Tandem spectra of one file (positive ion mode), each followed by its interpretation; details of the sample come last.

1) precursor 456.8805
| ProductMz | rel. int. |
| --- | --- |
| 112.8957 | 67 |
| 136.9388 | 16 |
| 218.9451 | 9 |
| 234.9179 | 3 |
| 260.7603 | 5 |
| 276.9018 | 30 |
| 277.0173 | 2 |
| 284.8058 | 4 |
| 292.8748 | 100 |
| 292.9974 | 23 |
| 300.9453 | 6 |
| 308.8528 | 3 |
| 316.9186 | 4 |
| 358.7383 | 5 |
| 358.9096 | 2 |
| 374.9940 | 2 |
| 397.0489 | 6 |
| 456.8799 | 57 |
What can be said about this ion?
Likely inorganic or metal-containing ion. Eluted at 0.4 min.

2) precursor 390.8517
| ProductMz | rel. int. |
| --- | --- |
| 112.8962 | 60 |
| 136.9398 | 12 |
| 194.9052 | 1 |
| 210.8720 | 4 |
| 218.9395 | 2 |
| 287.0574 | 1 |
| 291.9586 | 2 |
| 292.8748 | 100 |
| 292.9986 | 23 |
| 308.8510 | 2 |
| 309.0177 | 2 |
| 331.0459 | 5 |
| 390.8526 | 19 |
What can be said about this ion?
Likely inorganic or metal-containing ion. Eluted at 0.4 min.

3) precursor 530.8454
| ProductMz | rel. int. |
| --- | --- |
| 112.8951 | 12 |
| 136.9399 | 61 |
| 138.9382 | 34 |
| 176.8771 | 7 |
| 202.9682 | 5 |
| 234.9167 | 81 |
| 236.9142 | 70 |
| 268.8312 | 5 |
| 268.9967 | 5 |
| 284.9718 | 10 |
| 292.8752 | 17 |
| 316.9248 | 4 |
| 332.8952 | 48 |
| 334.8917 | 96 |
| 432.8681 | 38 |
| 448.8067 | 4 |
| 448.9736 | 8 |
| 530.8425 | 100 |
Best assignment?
Likely inorganic or metal-containing ion. Eluted at 0.4 min.

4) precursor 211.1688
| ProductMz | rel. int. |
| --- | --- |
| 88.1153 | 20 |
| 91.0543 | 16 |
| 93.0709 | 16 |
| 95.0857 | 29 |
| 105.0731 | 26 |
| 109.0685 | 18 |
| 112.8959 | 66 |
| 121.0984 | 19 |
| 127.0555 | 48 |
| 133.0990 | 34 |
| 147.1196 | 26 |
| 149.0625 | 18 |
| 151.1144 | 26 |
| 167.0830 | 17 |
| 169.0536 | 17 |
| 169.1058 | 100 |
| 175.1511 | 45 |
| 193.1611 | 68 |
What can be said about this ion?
By mass alone: 95.0857 C7H11+, 93.0709 C7H9+. Eluted at 0.5 min.

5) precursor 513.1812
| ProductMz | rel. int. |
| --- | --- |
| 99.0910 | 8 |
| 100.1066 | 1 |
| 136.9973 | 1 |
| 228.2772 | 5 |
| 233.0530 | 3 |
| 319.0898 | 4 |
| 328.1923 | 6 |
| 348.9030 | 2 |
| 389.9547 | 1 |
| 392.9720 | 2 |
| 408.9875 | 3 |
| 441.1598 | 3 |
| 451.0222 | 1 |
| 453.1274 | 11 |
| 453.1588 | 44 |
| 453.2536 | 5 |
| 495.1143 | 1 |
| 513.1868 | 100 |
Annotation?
Losses from the precursor: C2H4O2 to 453.1588. By mass alone: 99.0910 C5H11N2+. Eluted at 0.8 min.

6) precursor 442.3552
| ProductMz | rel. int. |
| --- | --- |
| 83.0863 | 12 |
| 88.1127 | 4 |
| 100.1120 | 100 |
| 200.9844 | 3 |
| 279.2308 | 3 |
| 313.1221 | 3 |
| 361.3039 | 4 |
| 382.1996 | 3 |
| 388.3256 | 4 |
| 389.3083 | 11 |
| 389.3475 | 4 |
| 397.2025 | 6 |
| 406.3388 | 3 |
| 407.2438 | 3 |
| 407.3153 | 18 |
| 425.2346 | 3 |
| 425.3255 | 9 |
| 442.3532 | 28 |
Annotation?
By mass alone: 100.1120 C6H14N+, 83.0863 C6H11+. Eluted at 0.8 min.

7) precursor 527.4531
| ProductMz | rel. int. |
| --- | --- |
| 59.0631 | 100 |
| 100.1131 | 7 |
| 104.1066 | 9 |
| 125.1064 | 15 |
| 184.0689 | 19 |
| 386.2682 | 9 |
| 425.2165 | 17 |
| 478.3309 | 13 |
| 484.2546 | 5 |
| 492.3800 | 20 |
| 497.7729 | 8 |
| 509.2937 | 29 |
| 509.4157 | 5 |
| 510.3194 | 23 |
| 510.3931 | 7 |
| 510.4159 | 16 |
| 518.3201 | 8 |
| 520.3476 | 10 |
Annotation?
By mass alone: 104.1066 C5H14NO+, 100.1131 C6H14N+. Eluted at 1.5 min.

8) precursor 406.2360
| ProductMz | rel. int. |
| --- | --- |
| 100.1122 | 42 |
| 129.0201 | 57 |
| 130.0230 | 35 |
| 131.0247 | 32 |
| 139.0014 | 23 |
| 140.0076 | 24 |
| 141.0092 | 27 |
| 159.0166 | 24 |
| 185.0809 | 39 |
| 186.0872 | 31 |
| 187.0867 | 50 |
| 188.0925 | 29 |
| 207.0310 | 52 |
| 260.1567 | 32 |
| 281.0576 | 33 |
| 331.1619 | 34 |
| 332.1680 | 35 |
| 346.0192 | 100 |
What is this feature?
By mass alone: 100.1122 C6H14N+. Eluted at 1.5 min.

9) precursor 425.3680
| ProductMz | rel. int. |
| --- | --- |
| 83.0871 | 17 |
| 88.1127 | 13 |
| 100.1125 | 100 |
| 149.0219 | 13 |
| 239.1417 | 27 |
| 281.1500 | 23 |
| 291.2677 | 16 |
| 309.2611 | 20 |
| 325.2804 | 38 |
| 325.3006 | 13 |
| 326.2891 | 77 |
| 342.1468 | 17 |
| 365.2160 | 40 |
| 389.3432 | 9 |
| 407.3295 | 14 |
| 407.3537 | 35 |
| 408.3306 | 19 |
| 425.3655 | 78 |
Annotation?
By mass alone: 100.1125 C6H14N+, 88.1127 C5H14N+. Eluted at 2.3 min.

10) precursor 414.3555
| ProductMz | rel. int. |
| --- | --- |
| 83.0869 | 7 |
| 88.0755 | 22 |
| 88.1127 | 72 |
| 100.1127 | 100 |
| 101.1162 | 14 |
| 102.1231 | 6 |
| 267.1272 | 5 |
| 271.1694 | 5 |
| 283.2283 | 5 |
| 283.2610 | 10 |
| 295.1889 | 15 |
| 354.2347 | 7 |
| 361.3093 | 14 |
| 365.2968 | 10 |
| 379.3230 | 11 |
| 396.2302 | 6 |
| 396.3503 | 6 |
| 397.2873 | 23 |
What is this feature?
Candidate ion formulas, none certain: C24H48NO4+ (48% of fragment height). If C24H48NO4+: peaks explained: 396.3503 C24H46NO3+, 379.3230 C24H43O3+, 361.3093 C24H41O2+, 283.2283 C17H31O3+. Eluted at 2.3 min.

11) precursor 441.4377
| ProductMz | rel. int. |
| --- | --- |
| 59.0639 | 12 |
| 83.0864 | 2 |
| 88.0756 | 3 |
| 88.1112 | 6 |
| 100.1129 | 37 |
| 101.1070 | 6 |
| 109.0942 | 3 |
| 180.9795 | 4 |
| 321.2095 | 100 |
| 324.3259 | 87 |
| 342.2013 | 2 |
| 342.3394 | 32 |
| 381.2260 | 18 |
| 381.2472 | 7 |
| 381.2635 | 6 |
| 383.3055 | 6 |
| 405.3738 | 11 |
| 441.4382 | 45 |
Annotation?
By mass alone: 101.1070 C5H13N2+, 100.1129 C6H14N+, 88.1112 C5H14N+. Eluted at 2.7 min.

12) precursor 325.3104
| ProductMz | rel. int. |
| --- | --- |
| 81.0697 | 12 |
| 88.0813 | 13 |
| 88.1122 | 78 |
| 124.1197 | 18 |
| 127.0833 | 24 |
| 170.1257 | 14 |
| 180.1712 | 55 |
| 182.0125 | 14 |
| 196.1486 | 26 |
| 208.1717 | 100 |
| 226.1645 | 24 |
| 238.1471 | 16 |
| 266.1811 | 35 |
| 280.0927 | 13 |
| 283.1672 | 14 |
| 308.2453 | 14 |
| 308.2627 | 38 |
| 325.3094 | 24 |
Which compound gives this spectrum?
By mass alone: 88.1122 C5H14N+, 81.0697 C6H9+. Eluted at 3.0 min.

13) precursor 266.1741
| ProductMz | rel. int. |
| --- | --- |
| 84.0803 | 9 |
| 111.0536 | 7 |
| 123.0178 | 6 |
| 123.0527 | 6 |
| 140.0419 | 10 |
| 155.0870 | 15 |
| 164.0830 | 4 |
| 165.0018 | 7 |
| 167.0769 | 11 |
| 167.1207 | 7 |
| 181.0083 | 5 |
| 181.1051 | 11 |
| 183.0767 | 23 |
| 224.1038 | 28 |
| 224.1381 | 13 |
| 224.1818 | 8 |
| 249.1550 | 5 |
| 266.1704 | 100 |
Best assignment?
By mass alone: 84.0803 C5H10N+. Eluted at 3.2 min.

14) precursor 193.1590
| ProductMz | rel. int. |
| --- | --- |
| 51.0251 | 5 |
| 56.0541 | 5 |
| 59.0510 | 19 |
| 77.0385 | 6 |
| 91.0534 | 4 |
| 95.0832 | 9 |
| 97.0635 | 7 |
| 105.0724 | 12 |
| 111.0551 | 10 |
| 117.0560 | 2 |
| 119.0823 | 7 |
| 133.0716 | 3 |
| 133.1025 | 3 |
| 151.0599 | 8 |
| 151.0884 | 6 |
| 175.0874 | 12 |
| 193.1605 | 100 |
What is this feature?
By mass alone: 77.0385 C6H5+. Eluted at 3.3 min.

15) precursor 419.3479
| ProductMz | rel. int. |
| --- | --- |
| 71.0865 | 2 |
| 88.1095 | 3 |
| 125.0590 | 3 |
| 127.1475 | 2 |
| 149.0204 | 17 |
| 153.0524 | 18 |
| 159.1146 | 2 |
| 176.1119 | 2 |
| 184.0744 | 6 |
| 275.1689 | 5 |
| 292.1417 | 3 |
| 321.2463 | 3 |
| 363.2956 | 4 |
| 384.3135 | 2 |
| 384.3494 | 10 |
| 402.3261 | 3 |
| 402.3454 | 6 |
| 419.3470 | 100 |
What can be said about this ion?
Losses from the precursor: H2O + NH3 to 384.3135. By mass alone: 127.1475 C9H19+, 71.0865 C5H11+. Eluted at 4.1 min.

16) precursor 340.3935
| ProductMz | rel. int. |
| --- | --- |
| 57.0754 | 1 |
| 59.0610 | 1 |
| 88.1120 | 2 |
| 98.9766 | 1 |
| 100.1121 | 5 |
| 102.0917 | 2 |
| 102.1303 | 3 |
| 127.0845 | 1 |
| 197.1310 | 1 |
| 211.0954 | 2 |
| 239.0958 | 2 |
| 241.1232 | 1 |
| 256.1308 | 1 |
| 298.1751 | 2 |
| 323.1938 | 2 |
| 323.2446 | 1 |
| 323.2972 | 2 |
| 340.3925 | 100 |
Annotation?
By mass alone: 100.1121 C6H14N+, 88.1120 C5H14N+, 59.0610 C2H7N2+. Eluted at 4.3 min.

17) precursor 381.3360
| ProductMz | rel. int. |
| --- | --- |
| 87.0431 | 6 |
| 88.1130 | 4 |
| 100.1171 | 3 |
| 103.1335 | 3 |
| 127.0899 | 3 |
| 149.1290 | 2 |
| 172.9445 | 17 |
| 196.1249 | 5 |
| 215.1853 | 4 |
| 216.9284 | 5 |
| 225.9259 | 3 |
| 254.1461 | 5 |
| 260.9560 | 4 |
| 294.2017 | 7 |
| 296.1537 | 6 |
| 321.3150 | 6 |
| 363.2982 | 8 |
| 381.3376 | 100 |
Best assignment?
Losses from the precursor: C2H4O2 to 321.3150. By mass alone: 88.1130 C5H14N+, 87.0431 C4H7O2+. Eluted at 4.4 min.

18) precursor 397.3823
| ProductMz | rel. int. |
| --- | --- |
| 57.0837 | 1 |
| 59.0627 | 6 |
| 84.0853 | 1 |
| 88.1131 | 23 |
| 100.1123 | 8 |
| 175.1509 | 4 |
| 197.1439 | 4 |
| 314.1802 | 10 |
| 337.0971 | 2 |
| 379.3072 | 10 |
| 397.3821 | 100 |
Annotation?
By mass alone: 100.1123 C6H14N+, 88.1131 C5H14N+. Eluted at 4.7 min.

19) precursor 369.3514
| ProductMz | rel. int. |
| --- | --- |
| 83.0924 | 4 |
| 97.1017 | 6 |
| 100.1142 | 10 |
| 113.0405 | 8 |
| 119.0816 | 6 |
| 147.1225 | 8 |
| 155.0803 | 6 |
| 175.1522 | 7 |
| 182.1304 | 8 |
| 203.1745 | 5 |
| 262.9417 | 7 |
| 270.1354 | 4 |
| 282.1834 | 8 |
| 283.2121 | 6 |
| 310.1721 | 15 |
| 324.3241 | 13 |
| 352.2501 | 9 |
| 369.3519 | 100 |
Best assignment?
By mass alone: 119.0816 C4H11N2O2+, 97.1017 C7H13+. Eluted at 4.8 min.

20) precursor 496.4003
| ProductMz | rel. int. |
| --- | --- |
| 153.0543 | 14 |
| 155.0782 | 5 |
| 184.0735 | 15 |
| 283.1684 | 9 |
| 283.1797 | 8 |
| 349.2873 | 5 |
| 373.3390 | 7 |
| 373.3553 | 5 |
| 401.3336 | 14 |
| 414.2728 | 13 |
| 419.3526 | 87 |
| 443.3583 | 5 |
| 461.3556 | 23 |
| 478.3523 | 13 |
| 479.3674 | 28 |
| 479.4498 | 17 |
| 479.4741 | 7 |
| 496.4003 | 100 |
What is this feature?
Tentative composition C29H54NO5+. Eluted at 5.7 min.

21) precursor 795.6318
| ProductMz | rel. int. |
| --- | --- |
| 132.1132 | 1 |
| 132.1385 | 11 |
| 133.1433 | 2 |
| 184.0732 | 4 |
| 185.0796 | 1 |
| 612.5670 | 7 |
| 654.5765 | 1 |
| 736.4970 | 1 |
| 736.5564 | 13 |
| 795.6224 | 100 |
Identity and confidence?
By mass alone: 132.1385 C7H18NO+, 132.1132 C5H14N3O+. Eluted at 7.5 min.

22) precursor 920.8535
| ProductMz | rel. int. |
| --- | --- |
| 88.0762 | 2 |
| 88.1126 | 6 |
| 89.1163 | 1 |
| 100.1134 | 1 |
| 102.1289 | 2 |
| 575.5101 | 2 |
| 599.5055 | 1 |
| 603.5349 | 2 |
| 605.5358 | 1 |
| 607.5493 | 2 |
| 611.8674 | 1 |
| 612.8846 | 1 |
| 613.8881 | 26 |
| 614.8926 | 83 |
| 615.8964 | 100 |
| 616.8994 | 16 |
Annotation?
Tentative composition C58H112NO6+. What was isolated is the M+2 isotope of that ion. Eluted at 10.4 min.

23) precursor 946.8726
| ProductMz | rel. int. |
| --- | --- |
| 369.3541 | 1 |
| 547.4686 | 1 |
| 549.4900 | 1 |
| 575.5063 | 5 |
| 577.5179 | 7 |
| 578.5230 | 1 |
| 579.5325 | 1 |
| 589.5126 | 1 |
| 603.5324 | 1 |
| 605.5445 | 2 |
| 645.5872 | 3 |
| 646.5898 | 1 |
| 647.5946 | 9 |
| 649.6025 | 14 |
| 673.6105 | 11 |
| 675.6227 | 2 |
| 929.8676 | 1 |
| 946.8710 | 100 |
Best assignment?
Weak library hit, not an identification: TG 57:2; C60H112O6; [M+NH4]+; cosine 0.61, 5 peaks. Eluted at 11.2 min.

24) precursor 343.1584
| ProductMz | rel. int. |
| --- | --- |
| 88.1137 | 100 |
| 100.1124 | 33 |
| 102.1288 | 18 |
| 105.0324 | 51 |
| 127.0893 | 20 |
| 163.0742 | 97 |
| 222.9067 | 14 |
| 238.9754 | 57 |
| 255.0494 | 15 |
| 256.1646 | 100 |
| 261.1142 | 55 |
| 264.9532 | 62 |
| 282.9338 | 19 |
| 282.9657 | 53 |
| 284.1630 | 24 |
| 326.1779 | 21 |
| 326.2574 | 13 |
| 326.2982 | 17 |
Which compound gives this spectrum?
By mass alone: 102.1288 C6H16N+, 100.1124 C6H14N+. Eluted at 11.8 min.

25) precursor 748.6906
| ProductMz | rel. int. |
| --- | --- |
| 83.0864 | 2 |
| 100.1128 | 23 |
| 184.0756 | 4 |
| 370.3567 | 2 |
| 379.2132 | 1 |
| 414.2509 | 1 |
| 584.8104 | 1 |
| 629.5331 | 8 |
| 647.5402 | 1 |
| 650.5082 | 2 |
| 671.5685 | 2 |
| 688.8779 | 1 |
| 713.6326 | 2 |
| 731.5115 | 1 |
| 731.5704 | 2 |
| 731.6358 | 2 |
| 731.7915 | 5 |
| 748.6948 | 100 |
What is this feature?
By mass alone: 100.1128 C6H14N+, 83.0864 C6H11+. Eluted at 12.3 min.

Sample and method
Run type: pooled QC
Method: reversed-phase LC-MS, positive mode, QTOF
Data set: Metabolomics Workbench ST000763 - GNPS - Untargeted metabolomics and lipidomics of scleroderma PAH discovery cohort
